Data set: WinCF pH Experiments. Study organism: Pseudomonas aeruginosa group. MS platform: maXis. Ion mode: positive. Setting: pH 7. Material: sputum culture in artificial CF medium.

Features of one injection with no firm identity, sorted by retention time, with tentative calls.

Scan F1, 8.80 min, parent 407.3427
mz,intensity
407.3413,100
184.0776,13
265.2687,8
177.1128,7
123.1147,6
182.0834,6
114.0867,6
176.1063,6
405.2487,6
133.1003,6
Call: Small ions: 133.1003 C10H13+.

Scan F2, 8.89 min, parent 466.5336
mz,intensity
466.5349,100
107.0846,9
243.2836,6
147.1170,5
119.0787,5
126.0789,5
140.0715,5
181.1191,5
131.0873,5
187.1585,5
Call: Best ion formula, uncertain: C32H68N+.

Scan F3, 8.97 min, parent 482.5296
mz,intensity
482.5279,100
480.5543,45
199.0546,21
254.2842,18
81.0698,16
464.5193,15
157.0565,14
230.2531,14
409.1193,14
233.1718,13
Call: The ion is C32H68NO+. This scan alone may not settle the call. Some main peaks are unassigned, so the spectrum may be mixed.

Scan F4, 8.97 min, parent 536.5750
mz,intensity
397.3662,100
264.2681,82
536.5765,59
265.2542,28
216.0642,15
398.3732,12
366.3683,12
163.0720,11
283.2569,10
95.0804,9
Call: Best ion formula, uncertain: C36H74NO+. This scan alone may not settle the call.

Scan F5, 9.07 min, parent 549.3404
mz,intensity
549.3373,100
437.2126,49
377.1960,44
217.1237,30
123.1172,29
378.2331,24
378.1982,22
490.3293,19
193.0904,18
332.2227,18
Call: Small ions: 123.1172 C9H15+.

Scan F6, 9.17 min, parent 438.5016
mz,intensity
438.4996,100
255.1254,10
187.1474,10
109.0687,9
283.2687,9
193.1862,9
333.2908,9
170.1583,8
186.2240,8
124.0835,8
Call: Best ion formula, uncertain: C30H64N+. This scan alone may not settle the call.

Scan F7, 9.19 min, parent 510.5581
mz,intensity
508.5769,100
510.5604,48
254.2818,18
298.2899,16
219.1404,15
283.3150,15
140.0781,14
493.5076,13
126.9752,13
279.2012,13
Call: Best ion formula, uncertain: C34H72NO+. This scan alone may not settle the call. Some main peaks are unassigned, so the spectrum may be mixed.

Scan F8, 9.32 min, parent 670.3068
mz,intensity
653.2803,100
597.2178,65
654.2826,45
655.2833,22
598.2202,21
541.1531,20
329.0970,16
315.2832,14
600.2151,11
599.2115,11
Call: Precursor loses NH3 to 653.2803.

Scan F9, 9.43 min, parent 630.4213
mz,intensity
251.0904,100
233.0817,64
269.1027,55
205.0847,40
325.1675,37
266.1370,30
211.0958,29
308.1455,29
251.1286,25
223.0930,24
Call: Best ion formula, uncertain: C33H60NO10+. Confidence 0.63.
Peaks:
205.0847 C12H13O3+
211.0958 C11H15O4+
233.0817 C13H13O4+
251.0904 C13H15O5+
251.1286 C14H19O4+
266.1370 C14H20NO4+
269.1027 C13H17O6+
325.1675 C20H23NO3+•

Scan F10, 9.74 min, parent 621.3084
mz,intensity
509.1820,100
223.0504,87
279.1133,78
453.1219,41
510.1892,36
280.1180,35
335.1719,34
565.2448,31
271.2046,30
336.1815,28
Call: C33H51O7P2+; most likely C33H50O7P2 as [M+H]+. No structure assigned. This scan alone may not settle the call. Confidence 0.90.
Peaks:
271.2046 C19H27O+
453.1219 C21H27O7P2+ loss of C12H24
509.1820 C25H35O7P2+ loss of C8H16
510.1892 C25H36O7P2+•
565.2448 C29H43O7P2+ loss of C4H8
Chance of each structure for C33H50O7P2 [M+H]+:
CC(C)(C)c1ccc(OP2OCC3(CO2)COP(=O)(Oc2ccc(C(C)(C)C)cc2C(C)(C)C)OC3)c(C(C)(C)C)c1 12%
other 88%

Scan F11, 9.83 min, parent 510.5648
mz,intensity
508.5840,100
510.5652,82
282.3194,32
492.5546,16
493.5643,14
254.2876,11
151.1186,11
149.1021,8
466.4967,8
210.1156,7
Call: Precursor loses H2O to 492.5546.

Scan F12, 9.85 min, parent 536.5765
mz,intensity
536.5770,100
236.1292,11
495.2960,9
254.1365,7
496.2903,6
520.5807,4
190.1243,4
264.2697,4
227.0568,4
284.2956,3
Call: Best ion formula, uncertain: C36H74NO+. This scan alone may not settle the call.

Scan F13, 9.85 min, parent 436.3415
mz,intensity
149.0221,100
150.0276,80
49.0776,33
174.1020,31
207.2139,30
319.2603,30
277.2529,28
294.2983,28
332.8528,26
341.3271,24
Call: Best ion formula, uncertain: C26H46NO4+. Some main peaks are unassigned, so the spectrum may be mixed.

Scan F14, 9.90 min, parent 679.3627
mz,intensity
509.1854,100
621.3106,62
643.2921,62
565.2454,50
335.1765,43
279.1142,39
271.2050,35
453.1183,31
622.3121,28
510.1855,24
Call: Best ion formula, uncertain: C35H57N2O7P2+. This ion alone may not settle the call. Confidence 0.58.
Peaks:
509.1854 C25H35O7P2+ loss of C10H22N2
565.2454 C29H43O7P2+ loss of C6H14N2
621.3106 C33H51O7P2+ loss of C2H6N2

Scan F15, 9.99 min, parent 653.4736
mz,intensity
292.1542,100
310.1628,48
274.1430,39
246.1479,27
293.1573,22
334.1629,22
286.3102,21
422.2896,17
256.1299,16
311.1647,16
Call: Best ion formula, uncertain: C36H65N2O8+. Confidence 0.55.
Peaks:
246.1479 C15H20NO2+
256.1299 C13H20O5+•
274.1430 C16H20NO3+
286.3102 C18H40NO+
292.1542 C16H22NO4+
310.1628 C16H24NO5+
334.1629 C18H24NO5+
422.2896 C24H40NO5+

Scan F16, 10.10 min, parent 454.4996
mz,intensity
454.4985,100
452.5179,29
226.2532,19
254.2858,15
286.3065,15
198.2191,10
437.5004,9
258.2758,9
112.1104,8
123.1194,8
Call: The ion is C30H64NO+. This scan alone may not settle the call.

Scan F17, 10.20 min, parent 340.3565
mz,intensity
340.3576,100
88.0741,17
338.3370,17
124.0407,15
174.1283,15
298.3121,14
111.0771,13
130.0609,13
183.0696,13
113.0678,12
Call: Best ion formula, uncertain: C22H46NO+. This scan alone may not settle the call. Some main peaks are unassigned, so the spectrum may be mixed.

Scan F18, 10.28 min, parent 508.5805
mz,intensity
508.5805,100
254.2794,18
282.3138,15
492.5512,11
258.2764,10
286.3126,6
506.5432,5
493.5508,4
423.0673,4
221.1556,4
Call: Best ion formula, uncertain: C35H74N+. This scan alone may not settle the call.

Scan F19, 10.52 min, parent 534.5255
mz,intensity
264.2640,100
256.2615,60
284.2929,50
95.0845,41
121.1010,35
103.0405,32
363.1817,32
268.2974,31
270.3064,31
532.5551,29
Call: Best ion formula, uncertain: C35H68NO2+. Some main peaks are unassigned, so the spectrum may be mixed.

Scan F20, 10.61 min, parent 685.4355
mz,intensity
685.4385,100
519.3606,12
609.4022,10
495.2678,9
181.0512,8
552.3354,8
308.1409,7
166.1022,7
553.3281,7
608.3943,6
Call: Best ion formula, uncertain: C42H63NaO4P+. This ion alone may not settle the call.

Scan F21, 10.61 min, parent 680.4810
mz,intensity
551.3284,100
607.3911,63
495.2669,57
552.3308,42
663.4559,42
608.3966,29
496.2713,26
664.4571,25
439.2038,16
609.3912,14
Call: [M+NH4]+ of C42H63O4P, probably Tris(2,4-di-tert-butylphenyl)phosphate, CC(C)(C)c1ccc(OP(=O)(Oc2ccc(C(C)(C)C)cc2C(C)(C)C)Oc2ccc(C(C)(C)C)cc2C(C)(C)C)c(C(C)(C)C)c1. Confidence 0.77.
Peaks:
439.2038 C26H32O4P+
495.2669 C30H40O4P+ loss of C12H27N
551.3284 C34H48O4P+ loss of C8H19N
607.3911 C38H56O4P+ loss of C4H11N
609.3912 C37H56NO4P+•
663.4559 C42H64O4P+ loss of NH3
664.4571 C42H65O4P+•
Chance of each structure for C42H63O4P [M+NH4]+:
Tris(2,4-di-tert-butylphenyl)phosphate, CC(C)(C)c1ccc(OP(=O)(Oc2ccc(C(C)(C)C)cc2C(C)(C)C)Oc2ccc(C(C)(C)C)cc2C(C)(C)C)c(C(C)(C)C)c1 77%
other 23%

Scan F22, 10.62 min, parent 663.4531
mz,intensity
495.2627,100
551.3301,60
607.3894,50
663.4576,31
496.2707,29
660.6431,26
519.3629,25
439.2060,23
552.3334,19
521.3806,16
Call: Tentatively Tris(2,4-di-tert-butylphenyl)phosphate, CC(C)(C)c1ccc(OP(=O)(Oc2ccc(C(C)(C)C)cc2C(C)(C)C)Oc2ccc(C(C)(C)C)cc2C(C)(C)C)c(C(C)(C)C)c1 (C42H63O4P, [M+H]+). Class: Organic phosphoric acids and derivatives. Confidence 0.58.
Peaks:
495.2627 C30H40O4P+ loss of C12H24
496.2707 C30H41O4P+•
551.3301 C34H48O4P+ loss of C8H16
607.3894 C38H56O4P+ loss of C4H8
663.4576 precursor
Chance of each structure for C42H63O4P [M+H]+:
Tris(2,4-di-tert-butylphenyl)phosphate, CC(C)(C)c1ccc(OP(=O)(Oc2ccc(C(C)(C)C)cc2C(C)(C)C)Oc2ccc(C(C)(C)C)cc2C(C)(C)C)c(C(C)(C)C)c1 58%
CC(C)(C)c1cc(OP(=O)(Oc2ccc(C(C)(C)C)cc2C(C)(C)C)Oc2ccc(C(C)(C)C)cc2C(C)(C)C)cc(C(C)(C)C)c1 3%
other 39%

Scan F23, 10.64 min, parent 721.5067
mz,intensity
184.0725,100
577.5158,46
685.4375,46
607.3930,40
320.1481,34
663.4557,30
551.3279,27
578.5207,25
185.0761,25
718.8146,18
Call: Best ion formula, uncertain: C44H70N2O4P+. This ion alone may not settle the call.

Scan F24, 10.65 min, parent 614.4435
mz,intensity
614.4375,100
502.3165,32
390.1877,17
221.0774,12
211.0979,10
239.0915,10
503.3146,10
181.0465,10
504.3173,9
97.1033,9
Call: Unassigned.

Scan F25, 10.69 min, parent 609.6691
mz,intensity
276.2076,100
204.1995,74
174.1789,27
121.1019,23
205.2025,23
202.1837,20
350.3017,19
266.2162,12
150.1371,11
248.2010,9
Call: Small ions: 121.1019 C9H13+.

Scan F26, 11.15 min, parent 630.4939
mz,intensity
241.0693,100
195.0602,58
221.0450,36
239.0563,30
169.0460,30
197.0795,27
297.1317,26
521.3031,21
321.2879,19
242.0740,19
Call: Best ion formula, uncertain: C35H68NO8+.

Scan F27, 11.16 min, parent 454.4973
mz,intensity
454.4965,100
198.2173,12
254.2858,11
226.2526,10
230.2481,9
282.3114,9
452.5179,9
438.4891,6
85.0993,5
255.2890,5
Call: The ion is C30H64NO+. This scan alone may not settle the call.

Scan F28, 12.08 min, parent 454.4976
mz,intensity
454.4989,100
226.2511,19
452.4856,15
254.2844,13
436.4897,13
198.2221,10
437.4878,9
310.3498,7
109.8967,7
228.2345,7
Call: Best ion formula, uncertain: C30H64NO+.

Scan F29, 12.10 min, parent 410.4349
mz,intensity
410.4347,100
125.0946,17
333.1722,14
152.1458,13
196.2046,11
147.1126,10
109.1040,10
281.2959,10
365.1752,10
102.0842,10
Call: Best ion formula, uncertain: C27H56NO+. This scan alone may not settle the call.

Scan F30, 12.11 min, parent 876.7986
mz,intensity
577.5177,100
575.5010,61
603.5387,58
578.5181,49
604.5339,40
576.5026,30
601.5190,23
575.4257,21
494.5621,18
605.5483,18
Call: The ion is C55H106NO6+.

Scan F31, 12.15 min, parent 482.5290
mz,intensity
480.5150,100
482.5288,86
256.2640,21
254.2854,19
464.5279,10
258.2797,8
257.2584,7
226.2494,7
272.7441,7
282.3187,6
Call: The ion is C32H68NO+. This scan alone may not settle the call.

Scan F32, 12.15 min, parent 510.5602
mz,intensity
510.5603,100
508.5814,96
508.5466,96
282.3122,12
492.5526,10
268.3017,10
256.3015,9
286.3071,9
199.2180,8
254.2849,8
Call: Best ion formula, uncertain: C34H72NO+. This scan alone may not settle the call.

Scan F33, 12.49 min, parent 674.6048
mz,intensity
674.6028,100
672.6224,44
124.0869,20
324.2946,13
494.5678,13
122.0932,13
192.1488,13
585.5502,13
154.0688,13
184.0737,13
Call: Best ion formula, uncertain: C41H81NNaO4+. This ion alone may not settle the call.

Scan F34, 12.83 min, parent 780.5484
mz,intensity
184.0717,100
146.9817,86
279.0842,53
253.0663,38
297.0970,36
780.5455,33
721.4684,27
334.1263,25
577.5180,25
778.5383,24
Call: Best ion formula, uncertain: C44H79NO8P+. This scan alone may not settle the call.

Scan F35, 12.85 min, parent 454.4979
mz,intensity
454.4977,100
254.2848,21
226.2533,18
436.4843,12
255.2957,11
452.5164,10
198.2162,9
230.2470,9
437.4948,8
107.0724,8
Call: Best ion formula, uncertain: C30H64NO+.

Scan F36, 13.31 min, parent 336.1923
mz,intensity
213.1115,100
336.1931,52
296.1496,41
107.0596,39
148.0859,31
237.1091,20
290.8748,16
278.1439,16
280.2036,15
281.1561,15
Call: Best ion formula, uncertain: C18H22N7+. This scan alone may not settle the call. Some main peaks are unassigned, so the spectrum may be mixed.
